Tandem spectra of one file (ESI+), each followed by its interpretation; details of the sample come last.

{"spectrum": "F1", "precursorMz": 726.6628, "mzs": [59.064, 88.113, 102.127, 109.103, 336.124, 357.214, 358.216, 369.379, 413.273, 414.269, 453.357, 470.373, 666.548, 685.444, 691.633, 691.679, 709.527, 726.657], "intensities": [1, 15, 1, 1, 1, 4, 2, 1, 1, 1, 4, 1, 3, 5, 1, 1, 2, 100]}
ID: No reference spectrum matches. No formula scored well. By mass alone: 102.127 C6H16N+, 88.113 C5H14N+. Eluted at 524 s.

{"spectrum": "F2", "precursorMz": 634.6151, "mzs": [88.114, 100.113, 238.260, 250.253, 262.251, 264.268, 268.264, 369.347, 433.335, 434.334, 586.584, 598.599, 616.605, 617.424, 617.634, 632.591, 634.615], "intensities": [3, 3, 2, 31, 9, 7, 6, 2, 3, 3, 2, 10, 100, 5, 6, 3, 45], "ion": ["", "", "", "C17H32N+", "", "C18H34N+", "C17H34NO+", "", "", "", "", "C41H76NO+ (2 H2O lost)", "C41H78NO2+ (H2O lost)", "", "", "", "precursor"]}
ID: C41H80NO3+; most likely C41H79NO3 as [M+H]+. No structure assigned. Likely class: Sphingolipids. (p = 0.97). Eluted at 494 s.

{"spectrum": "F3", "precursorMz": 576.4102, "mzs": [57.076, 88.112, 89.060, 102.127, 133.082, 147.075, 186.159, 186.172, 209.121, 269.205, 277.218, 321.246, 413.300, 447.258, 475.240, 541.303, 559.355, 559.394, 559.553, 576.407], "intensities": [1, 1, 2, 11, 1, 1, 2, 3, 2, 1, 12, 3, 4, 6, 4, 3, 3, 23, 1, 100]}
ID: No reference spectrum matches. No formula scored well. By mass alone: 102.127 C6H16N+, 89.060 C4H9O2+. Eluted at 542 s.

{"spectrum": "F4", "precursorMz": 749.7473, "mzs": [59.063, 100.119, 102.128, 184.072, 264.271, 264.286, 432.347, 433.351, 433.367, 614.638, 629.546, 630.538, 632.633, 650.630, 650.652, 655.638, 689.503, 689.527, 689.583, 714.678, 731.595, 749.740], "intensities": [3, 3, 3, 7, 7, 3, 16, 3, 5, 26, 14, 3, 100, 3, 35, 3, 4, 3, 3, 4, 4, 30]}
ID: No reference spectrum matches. Formula candidates: C48H97N2O3+ (score 0.16, explains 47%). Eluted at 536 s.

{"spectrum": "F5", "precursorMz": 593.5993, "mzs": [59.065, 59.072, 309.328, 310.310, 310.338, 327.338, 593.597], "intensities": [11, 3, 11, 19, 3, 8, 100], "ion": ["", "", "C20H41N2+", "C20H40NO+", "", "C20H43N2O+", "precursor"]}
ID: [M+H]+ of C38H76N2O2; probably CCCCCCCCCCCCCCCCCC(=O)NCCNC(=O)CCCCCCCCCCCCCCCCC or a near isomer. Likely class: Fatty Acyls. (p = 0.72). Eluted at 494 s.
Chance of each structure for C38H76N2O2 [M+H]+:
CCCCCCCCCCCCCCCCCC(=O)NCCNC(=O)CCCCCCCCCCCCCCCCC: 0.72
none of these: 0.28

{"spectrum": "F6", "precursorMz": 642.6054, "mzs": [341.306, 607.564, 625.581, 642.605], "intensities": [21, 100, 3, 16], "ion": ["C21H41O3+", "C39H75O4+ (H2O + NH3 lost)", "", "precursor"]}
ID: Tentative composition C39H80NO5+. Eluted at 530 s.

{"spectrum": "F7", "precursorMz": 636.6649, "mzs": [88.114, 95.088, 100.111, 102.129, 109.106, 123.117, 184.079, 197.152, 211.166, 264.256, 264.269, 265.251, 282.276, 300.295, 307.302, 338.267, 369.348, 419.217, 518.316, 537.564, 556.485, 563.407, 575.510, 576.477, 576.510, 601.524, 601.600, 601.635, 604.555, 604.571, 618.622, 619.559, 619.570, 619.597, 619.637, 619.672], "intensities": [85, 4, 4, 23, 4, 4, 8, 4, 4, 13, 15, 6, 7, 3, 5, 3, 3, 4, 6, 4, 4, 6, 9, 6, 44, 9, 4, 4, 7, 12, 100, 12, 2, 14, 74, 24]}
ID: Tentative composition C42H86NO2+. Eluted at 505 s.

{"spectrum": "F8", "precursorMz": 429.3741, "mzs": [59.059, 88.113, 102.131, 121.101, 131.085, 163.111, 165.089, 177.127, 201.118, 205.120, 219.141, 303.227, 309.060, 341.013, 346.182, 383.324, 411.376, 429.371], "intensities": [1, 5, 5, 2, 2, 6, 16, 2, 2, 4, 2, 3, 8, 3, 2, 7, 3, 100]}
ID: Ion formula C29H49O2+; adduct and structure open. This scan alone may not settle the call. Eluted at 512 s.

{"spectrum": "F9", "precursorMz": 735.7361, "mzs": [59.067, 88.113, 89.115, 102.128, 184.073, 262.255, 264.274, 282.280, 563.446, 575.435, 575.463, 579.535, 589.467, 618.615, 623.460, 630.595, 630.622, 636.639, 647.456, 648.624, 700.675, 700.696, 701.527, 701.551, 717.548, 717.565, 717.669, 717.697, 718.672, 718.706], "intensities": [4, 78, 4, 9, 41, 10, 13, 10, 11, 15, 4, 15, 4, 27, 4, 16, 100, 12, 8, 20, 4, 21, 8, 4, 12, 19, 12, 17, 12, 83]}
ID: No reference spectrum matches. No formula scored well. By mass alone: 102.128 C6H16N+, 88.113 C5H14N+. Eluted at 510 s.

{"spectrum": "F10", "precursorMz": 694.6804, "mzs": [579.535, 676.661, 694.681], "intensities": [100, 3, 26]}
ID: Likely inorganic or metal-containing ion. (p = 0.80). Eluted at 518 s.

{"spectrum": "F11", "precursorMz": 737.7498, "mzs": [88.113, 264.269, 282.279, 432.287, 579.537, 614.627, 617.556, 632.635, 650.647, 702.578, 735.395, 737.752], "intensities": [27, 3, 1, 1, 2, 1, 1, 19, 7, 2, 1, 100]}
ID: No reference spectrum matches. Formula candidates: C47H97N2O3+ (score 0.29, explains 47%). By mass alone: 88.113 C5H14N+. Eluted at 534 s.

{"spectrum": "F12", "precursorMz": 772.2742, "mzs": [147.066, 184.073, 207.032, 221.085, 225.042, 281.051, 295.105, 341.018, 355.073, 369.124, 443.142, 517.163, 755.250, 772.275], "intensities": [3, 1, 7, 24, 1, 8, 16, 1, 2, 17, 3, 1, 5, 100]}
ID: Likely siloxane background ion. (p = 0.95). Eluted at 544 s.

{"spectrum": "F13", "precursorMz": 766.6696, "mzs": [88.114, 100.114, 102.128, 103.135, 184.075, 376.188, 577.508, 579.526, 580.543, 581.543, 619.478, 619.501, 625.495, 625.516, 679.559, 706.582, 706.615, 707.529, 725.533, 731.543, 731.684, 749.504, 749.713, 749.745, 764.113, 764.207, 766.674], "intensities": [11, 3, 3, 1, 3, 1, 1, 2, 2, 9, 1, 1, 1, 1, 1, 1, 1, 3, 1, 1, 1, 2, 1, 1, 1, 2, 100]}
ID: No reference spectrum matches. No formula scored well. By mass alone: 102.128 C6H16N+, 100.114 C6H14N+. Eluted at 544 s.

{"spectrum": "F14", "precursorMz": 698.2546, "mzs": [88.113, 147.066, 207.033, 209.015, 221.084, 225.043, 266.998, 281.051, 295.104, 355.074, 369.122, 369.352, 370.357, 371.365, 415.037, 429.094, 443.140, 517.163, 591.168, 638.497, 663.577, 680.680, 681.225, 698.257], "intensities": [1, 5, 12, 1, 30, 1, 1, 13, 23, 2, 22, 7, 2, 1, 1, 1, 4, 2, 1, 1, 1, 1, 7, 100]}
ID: Likely siloxane background ion. (p = 0.95). Eluted at 521 s.

{"spectrum": "F15", "precursorMz": 552.5694, "mzs": [57.075, 71.089, 85.103, 99.122, 123.116, 139.109, 163.153, 167.138, 169.194, 171.138, 185.156, 195.169, 199.168, 213.185, 227.200, 241.218, 255.231, 264.270, 265.251, 269.247, 279.279, 283.261, 311.295, 325.306, 339.331, 353.325, 395.394, 409.404, 437.432, 475.496, 517.533, 534.534, 535.545, 550.628, 550.841, 552.574], "intensities": [5, 5, 4, 4, 5, 4, 4, 7, 4, 7, 7, 4, 7, 7, 5, 8, 7, 9, 8, 5, 6, 8, 8, 6, 5, 5, 5, 7, 8, 8, 8, 7, 86, 15, 7, 100], "ion": ["", "", "", "", "C9H15+", "", "", "", "", "C10H19O2+", "C11H21O2+", "", "", "C13H25O2+", "C14H27O2+", "C15H29O2+", "C16H31O2+", "C18H34N+", "", "C17H33O2+", "", "", "C20H39O2+", "", "", "", "", "C27H53O2+ (C9H21N lost)", "", "", "C36H69O+ (H2O + NH3 lost)", "", "C36H71O2+ (NH3 lost)", "", "", "precursor"]}
ID: Tentative composition C36H74NO2+. (p = 0.64). Eluted at 494 s.

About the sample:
Organism or sample type: Mus musculus
Sample: material: plasma; enos background: +/+; health: control; genotype: db/m
Title: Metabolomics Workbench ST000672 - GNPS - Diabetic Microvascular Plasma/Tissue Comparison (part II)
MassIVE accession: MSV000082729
